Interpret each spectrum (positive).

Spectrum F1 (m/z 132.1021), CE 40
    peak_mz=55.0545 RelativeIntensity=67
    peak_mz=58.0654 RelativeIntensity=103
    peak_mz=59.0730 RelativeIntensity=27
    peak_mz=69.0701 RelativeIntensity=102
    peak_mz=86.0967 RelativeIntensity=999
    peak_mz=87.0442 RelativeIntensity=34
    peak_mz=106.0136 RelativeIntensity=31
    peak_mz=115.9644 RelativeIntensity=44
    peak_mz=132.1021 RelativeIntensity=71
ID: [M+H]+ of C6H13NO2; a weak lead is Isoleucine, CCC(C)C(N)C(=O)O or something close to it. Class: Carboxylic acids and derivatives. (p = 0.52). RT 16.2 min.
Possible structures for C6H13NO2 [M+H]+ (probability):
Isoleucine, CCC(C)C(N)C(=O)O: 0.26
Leucine, CC(C)CC(N)C(=O)O: 0.09
Norleucine, CCCCC(N)C(=O)O: 0.03
not listed: 0.62
Peak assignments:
132.1021 precursor
86.0967 C5H12N+ (loss of CH2O2)
69.0701 C5H9+ (loss of CH5NO2)
58.0654 C3H8N+ (loss of C3H6O2)
55.0545 C4H7+ (loss of C2H7NO2)

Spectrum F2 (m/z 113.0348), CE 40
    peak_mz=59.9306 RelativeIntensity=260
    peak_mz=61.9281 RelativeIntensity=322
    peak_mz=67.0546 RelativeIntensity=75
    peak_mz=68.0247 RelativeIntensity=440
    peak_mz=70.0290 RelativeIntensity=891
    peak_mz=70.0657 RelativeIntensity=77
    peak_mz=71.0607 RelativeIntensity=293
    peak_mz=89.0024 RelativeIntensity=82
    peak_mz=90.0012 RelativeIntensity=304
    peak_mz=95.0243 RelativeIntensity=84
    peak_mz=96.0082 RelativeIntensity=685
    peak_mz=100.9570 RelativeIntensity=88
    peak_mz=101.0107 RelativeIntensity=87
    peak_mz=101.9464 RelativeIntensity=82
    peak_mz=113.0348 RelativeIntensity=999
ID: [M+H]+ of C4H4N2O2; best candidate, uncertain: Uracil, O=c1cc[nH]c(=O)[nH]1. RT 16.2 min.

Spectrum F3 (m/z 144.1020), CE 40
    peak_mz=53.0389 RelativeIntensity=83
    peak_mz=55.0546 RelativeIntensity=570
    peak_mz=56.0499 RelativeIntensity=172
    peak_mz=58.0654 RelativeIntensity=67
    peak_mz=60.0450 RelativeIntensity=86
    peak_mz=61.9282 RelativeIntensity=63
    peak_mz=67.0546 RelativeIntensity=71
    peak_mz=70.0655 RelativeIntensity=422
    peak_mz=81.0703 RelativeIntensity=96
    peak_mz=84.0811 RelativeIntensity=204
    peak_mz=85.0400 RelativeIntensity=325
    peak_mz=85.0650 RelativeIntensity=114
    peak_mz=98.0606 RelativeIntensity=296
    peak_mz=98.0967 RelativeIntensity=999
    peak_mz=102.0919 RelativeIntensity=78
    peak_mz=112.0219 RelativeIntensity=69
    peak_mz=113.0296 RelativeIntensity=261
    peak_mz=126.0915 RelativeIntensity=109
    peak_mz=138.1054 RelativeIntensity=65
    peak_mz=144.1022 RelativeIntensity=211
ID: Tentative composition C7H14NO2+. This spectrum alone may not be enough to confirm it. (p = 0.84) The spectrum may be mixed. RT 16.2 min.
Peak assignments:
144.1022 precursor
126.0915 C7H12NO+ (loss of H2O)
102.0919 C5H12NO+ (loss of C2H2O)
98.0967 C6H12N+ (loss of CH2O2)
98.0606 C5H8NO+ (loss of C2H6O)
85.0650 C5H9O+ (loss of C2H5NO)
84.0811 C5H10N+ (loss of C2H4O2)
81.0703 C6H9+ (loss of CH5NO2)
70.0655 C4H8N+ (loss of C3H6O2)
67.0546 C5H7+ (loss of C2H7NO2)
60.0450 C2H6NO+ (loss of C5H8O)
58.0654 C3H8N+ (loss of C4H6O2)
56.0499 C3H6N+ (loss of C4H8O2)
55.0546 C4H7+ (loss of C3H7NO2)
53.0389 C4H5+ (loss of C3H9NO2)

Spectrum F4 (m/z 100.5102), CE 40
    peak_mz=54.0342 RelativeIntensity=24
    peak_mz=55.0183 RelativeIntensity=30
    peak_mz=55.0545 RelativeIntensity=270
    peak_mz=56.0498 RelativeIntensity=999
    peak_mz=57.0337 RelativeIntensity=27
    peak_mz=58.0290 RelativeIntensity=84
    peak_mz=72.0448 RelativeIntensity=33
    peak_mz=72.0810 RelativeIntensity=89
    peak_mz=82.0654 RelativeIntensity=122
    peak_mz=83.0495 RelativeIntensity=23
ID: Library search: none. No formula scored well. The spectrum may be mixed. RT 16.2 min.

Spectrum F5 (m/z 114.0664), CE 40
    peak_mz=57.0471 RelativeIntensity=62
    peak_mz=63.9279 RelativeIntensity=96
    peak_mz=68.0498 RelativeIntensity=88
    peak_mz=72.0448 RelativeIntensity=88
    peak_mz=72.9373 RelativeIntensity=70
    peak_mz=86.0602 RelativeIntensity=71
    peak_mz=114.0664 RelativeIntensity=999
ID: C4H8N3O+; most likely C4H7N3O as [M+H]+. No structure assigned. RT 16.2 min.

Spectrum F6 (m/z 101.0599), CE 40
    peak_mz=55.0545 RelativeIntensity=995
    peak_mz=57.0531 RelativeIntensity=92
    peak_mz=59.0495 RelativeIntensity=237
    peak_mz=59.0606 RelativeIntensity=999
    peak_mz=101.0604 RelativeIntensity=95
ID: C5H9O2+; most likely C5H8O2 as [M+H]+. No structure assigned. (p = 0.86). RT 16.3 min.
Possible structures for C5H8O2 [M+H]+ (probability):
5-valerolactone, O=C1CCCCO1: 0.16
3,3-Dimethylacrylic acid, CC(C)=CC(=O)O: 0.06
4-pentenoic acid, C=CCCC(=O)O: 0.05
Tiglic acid, CC=C(C)C(=O)O: 0.05
Gamma-Valerolactone, CC1CCC(=O)O1: 0.03
not listed: 0.65
Peak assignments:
101.0604 precursor
59.0495 C3H7O+ (loss of C2H2O)
55.0545 C4H7+ (loss of CH2O2)

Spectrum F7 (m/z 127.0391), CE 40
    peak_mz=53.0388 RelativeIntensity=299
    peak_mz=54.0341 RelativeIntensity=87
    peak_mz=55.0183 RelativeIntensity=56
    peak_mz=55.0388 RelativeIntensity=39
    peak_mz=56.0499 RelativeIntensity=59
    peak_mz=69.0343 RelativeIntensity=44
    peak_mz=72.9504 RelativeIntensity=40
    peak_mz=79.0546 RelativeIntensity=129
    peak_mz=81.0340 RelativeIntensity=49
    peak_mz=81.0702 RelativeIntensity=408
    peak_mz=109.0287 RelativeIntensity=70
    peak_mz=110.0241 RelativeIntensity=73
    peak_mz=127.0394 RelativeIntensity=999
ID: Ion formula C6H7O3+; adduct and structure open. RT 16.3 min.

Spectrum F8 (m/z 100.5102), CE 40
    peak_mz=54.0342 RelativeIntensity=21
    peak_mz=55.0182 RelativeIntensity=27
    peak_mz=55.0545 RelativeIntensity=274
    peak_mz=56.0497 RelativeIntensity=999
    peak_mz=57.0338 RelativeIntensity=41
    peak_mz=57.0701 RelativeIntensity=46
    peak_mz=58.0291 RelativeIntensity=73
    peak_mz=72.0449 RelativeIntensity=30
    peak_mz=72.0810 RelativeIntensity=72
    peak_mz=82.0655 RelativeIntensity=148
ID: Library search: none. No formula scored well. The spectrum may be mixed. RT 16.3 min.

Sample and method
Species: Homo sapiens
Mass spectrometer: Thermo Fusion Tribrid Orbitrap
Sample metadata: material: feces; extract: 80% methanol with 0.1% formic acid; treatment: defined diet; chromatography: Reversed phase; BEH C18 column (2.1 × 100 mm, 1.7 µm particle size; )
Dataset: Global profiling for human feces
